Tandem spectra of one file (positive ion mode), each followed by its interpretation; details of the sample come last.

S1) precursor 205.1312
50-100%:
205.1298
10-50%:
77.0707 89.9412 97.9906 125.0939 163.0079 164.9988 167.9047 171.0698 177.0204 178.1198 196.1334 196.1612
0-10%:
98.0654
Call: Best ion formula, uncertain: C10H18N2NaO+. A better scan would help confirm this. Much of the strong signal is not assigned to this ion. RT = 193 s

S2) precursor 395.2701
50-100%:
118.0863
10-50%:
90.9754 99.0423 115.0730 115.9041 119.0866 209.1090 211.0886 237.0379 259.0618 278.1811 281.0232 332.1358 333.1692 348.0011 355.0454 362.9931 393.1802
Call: No confident match or formula. RT = 254 s

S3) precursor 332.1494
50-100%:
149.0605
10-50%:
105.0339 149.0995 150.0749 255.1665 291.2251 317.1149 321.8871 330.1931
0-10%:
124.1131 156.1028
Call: Best ion formula, uncertain: C18H22NO5+. Estimated probability 0.87. RT = 207 s.
Annotated peaks: 105.0339: C7H5O+; 124.1131: C8H14N+; 149.0605: C9H9O2+ (C9H13NO3 lost); 150.0749: C5H12NO4+ (C13H10O lost); 156.1028: C8H14NO2+ (C10H8O3 lost)
Structure candidates for C18H18O5 [M+NH4]+, most likely first: 0.30 Diethylene glycol dibenzoate, O=C(OCCOCCOC(=O)c1ccccc1)c1ccccc1; 0.70 none of these

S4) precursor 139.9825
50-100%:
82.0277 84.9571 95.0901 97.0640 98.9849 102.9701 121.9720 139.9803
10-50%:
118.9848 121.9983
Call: Reads as inorganic or metal-containing ion. A better scan would help confirm this. Estimated probability 0.66. RT = 190 s

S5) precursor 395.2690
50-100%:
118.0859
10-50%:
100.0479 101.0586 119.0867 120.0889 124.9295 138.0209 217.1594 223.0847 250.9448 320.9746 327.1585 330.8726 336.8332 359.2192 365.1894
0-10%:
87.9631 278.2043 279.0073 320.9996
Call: Best ion formula, uncertain: C25H35N2O2+. Estimated probability 0.66. RT = 251 s.
Annotated peaks: 101.0586: C5H9O2+; 118.0859: C5H12NO2+; 217.1594: C15H21O+ (C10H14N2O lost); 223.0847: C14H11N2O+ (C11H24O lost)

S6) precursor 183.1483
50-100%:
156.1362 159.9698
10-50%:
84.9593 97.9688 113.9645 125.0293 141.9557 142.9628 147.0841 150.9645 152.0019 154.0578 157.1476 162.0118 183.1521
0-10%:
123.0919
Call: Composition C10H19N2O+; not identified further. A better scan would help confirm this. Much of the strong signal is not assigned to this ion. RT = 229 s

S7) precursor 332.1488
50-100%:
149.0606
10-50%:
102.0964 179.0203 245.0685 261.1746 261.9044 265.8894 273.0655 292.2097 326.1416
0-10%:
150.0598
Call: Best ion formula, uncertain: C18H22NO5+. Estimated probability 0.65. RT = 234 s.
Annotated peaks: 149.0606: C9H9O2+ (C9H13NO3 lost); 179.0203: C8H5NO4+•; 245.0685: C13H11NO4+•

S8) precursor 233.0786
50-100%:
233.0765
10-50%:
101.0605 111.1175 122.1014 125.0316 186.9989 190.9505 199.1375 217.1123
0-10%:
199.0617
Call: Best ion formula, uncertain: C11H14NaO4+. Another ion of the same compound would help confirm this. RT = 227 s

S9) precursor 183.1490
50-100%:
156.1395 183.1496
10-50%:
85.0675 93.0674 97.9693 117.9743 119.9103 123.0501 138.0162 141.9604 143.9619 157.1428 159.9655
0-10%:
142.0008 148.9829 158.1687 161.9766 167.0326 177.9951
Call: Composition C10H19N2O+; not identified further. A better scan would help confirm this. Much of the strong signal is not assigned to this ion. RT = 192 s

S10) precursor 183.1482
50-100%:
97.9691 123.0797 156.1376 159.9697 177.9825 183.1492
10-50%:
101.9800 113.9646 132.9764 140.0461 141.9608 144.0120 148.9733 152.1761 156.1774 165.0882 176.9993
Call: Best ion formula, uncertain: C10H19N2O+. A better scan would help confirm this. Much of the strong signal is not assigned to this ion. RT = 249 s

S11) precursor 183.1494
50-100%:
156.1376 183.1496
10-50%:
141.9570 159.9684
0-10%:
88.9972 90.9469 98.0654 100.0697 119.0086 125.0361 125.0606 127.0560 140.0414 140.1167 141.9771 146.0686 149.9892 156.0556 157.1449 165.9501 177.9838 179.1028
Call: Best ion formula, uncertain: C10H19N2O+. Estimated probability 0.54. RT = 195 s.
Annotated peaks: 156.1376: C9H18NO+ (HCN lost); 183.1496: precursor

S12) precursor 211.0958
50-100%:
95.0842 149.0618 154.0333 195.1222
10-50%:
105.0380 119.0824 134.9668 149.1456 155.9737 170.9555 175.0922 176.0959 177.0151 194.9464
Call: Composition C11H15O4+; not identified further. A better scan would help confirm this. Much of the strong signal is not assigned to this ion. RT = 197 s

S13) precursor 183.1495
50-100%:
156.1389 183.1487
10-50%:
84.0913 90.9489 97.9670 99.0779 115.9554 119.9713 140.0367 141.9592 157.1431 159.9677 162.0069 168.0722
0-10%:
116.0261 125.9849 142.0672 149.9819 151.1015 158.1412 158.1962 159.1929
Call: Best ion formula, uncertain: C10H19N2O+. RT = 196 s

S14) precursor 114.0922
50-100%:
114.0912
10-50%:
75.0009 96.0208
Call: Best ion formula, uncertain: C6H12NO+. A better scan would help confirm this. RT = 230 s

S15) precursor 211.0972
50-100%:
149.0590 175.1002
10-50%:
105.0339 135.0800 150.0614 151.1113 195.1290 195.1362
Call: [M+H]+ of C11H14O4; best candidate, uncertain: 2-(2-Hydroxyethoxy)ethyl benzoate, O=C(OCCOCCO)c1ccccc1. RT = 216 s

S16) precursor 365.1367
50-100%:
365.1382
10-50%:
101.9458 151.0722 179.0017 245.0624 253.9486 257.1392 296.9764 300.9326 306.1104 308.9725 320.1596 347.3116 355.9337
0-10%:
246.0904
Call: Best ion formula, uncertain: C20H22NaO5+. Another ion of the same compound would help confirm this. Much of the strong signal is not assigned to this ion. RT = 254 s

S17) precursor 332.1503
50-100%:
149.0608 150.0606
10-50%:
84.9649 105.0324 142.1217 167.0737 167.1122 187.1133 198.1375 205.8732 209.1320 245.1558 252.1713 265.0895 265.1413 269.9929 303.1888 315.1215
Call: Best ion formula, uncertain: C18H22NO5+. A better scan would help confirm this. RT = 213 s

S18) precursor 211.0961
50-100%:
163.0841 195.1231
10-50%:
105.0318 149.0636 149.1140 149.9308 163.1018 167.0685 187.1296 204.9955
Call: Best ion formula, uncertain: C11H15O4+. Much of the strong signal is not assigned to this ion. RT = 225 s

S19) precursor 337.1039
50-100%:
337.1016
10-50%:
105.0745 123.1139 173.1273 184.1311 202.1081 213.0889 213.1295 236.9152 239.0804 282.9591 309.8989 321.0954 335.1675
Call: Best ion formula, uncertain: C18H18NaO5+. Another ion of the same compound would help confirm this. RT = 227 s

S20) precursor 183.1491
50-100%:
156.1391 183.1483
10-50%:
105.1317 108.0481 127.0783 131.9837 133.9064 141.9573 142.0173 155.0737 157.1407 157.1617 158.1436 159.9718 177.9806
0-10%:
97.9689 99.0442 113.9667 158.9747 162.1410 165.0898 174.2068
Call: Best ion formula, uncertain: C10H19N2O+. Much of the strong signal is not assigned to this ion. RT = 193 s

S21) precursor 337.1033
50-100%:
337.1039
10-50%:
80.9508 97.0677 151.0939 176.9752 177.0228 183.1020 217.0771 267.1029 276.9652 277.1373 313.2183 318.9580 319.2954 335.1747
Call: Best ion formula, uncertain: C18H18NaO5+. Another ion of the same compound would help confirm this. Much of the strong signal is not assigned to this ion. RT = 228 s

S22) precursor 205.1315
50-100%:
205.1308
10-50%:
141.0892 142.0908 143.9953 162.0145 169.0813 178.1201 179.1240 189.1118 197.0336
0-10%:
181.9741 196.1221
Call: Best ion formula, uncertain: C10H18N2NaO+. A better scan would help confirm this. RT = 194 s

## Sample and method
Study organism: Homo sapiens
Mass spectrometer: maXis
Preparation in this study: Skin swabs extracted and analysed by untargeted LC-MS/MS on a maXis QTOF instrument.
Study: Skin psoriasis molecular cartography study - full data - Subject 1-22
